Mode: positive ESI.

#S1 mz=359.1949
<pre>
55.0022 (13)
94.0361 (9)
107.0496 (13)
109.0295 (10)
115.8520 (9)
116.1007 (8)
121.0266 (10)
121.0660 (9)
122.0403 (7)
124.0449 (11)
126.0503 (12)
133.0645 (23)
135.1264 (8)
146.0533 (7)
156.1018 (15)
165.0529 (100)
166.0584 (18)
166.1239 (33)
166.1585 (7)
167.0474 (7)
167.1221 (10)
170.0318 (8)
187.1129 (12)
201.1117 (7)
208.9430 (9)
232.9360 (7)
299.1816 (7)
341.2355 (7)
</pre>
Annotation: [M+H]+ of C20H26N2O4; best candidate, uncertain: Itopride, COc1ccc(C(=O)NCc2ccc(OCCN(C)C)cc2)cc1OC. (p = 0.58). Observed at 3.2 min.
Possible structures for C20H26N2O4 [M+H]+ (probability): 58% Itopride, COc1ccc(C(=O)NCc2ccc(OCCN(C)C)cc2)cc1OC | 42% not listed
Peaks: 107.0496 C7H7O+ | 109.0295 C6H5O2+ | 121.0266 C7H5O2+ | 121.0660 C8H9O+ | 133.0645 C9H9O+ | 156.1018 C8H14NO2+ | 165.0529 C9H9O3+ loss of C11H18N2O | 166.1239 C10H16NO+ loss of C10H11NO3 | 166.1585 C11H20N+ loss of C9H7NO4 | 167.0474 C12H7O+ loss of C8H20N2O3 | 187.1129 C13H15O+ loss of C7H12N2O3 | 201.1117 C10H17O4+ loss of C10H10N2

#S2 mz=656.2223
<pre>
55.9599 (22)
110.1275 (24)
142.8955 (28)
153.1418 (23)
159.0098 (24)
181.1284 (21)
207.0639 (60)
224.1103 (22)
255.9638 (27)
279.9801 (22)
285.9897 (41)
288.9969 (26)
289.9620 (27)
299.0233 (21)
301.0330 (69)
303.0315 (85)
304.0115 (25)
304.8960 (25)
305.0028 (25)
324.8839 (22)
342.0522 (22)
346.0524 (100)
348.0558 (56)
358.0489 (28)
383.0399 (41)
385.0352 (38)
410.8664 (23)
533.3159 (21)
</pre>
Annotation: Likely Benzamil, N=C(NCc1ccccc1)NC(=O)c1nc(Cl)c(N)nc1N (C13H14ClN7O, [2M+NH4]+). Another ion of the same compound would help confirm this. (p = 0.85). Observed at 3.6 min.
Peaks: 159.0098 C3H9Cl2N2O+ | 279.9801 C10H4Cl2N5O+ | 385.0352 C17H11Cl2N6O+

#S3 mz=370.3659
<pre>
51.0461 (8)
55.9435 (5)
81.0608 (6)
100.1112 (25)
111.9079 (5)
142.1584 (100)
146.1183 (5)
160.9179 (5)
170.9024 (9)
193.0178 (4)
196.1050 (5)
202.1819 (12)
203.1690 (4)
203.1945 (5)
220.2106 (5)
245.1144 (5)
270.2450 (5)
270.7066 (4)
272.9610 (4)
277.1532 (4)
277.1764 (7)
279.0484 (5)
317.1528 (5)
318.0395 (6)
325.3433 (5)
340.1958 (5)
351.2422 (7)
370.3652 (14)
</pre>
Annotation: Tentative composition C23H48NO2+. (p = 0.57). Observed at 6.0 min.
Peaks: 100.1112 C6H14N+ | 142.1584 C9H20N+ | 146.1183 C7H16NO2+ | 202.1819 C11H24NO2+ loss of C12H24 | 270.2450 C16H32NO2+ loss of C7H16 | 325.3433 C22H45O+ loss of CH3NO | 370.3652 precursor

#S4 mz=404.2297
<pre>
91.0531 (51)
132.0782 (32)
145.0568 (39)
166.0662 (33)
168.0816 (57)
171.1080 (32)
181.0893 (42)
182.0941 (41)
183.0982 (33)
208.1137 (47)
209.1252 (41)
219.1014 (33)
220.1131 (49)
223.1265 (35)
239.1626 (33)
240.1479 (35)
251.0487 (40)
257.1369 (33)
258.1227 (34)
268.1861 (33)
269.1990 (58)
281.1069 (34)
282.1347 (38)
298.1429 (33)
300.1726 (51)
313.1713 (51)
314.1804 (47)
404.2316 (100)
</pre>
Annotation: [M+H]+ of C25H29N3O2; best candidate, uncertain: metergoline, CN1CC(CNC(=O)OCc2ccccc2)CC2c3cccc4c3c(cn4C)CC21. A better scan would help confirm this. (p = 0.53). Observed at 3.6 min.
Possible structures for C25H29N3O2 [M+H]+ (probability): 53% metergoline, CN1CC(CNC(=O)OCc2ccccc2)CC2c3cccc4c3c(cn4C)CC21 | 47% not listed
Peaks: 91.0531 C7H7+ | 132.0782 C4H10N3O2+ | 166.0662 C12H8N+ | 168.0816 C12H10N+ | 182.0941 C13H12N+ | 208.1137 C15H14N+ loss of C10H16N2O2 | 220.1131 C16H14N+ loss of C9H16N2O2 | 240.1479 C15H18N3+ loss of C10H12O2 | 258.1227 C14H16N3O2+ loss of C11H14 | 269.1990 C18H25N2+ loss of C7H5NO2 | 313.1713 C22H21N2+ loss of C3H9NO2 | 404.2316 precursor

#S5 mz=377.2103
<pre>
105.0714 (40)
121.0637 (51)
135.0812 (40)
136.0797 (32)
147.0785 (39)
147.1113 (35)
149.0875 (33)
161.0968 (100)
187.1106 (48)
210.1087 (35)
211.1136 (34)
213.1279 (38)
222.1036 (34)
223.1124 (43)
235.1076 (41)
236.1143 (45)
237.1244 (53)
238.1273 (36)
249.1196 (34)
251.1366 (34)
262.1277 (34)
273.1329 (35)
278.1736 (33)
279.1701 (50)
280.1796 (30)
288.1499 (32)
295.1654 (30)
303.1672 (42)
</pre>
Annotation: Likely formula C22H29FO4 ([M+H]+, ion C22H30FO4+). Observed at 4.5 min.

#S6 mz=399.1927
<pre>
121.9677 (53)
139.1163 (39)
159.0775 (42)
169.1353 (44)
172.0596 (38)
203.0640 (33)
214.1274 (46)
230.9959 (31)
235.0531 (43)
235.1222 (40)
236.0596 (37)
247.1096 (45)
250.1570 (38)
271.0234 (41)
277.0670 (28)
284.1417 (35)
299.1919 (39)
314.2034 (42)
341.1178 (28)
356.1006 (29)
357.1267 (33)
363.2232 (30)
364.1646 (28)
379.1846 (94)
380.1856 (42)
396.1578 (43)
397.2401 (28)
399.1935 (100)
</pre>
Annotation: Tentative composition C22H29FNaO4+. Another ion of the same compound would help confirm this. Much of the strong signal is not assigned to this ion. Observed at 4.5 min.

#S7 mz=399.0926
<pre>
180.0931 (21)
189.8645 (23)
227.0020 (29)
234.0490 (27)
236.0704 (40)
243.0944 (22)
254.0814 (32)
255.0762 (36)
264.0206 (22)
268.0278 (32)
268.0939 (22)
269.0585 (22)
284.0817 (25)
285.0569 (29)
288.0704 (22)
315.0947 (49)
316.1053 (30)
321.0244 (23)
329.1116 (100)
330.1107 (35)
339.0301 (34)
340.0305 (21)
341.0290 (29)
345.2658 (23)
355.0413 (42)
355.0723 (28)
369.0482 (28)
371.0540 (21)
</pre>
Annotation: [M+K]+ of C18H20N2O6; best candidate, uncertain: Nitrendipine, CCOC(=O)C1=C(C)NC(C)=C(C(=O)OC)C1c1cccc([N+](=O)[O-])c1. (p = 0.58). Observed at 5.3 min.
Peaks: 243.0944 C10H15N2O5+ loss of C8H5KO | 254.0814 C15H12NO3+ loss of C3H8KNO3 | 268.0939 C16H14NO3+ loss of C2H6KNO3 | 269.0585 C14H14KO3+ loss of C4H6N2O3 | 321.0244 C15H10KN2O4+ loss of C3H10O2 | 329.1116 C17H17N2O5+ loss of CH3KO | 355.0723 C16H16KN2O5+ loss of C2H4O | 369.0482 C16H14KN2O6+ loss of C2H6

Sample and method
MS platform: maXis
Study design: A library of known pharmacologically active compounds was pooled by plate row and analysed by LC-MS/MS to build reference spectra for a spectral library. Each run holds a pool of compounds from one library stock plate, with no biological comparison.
Extract: methanol
Dose: 10 µM
Run type: standard
Title: NIH Pharmacologically Active Library
Accession: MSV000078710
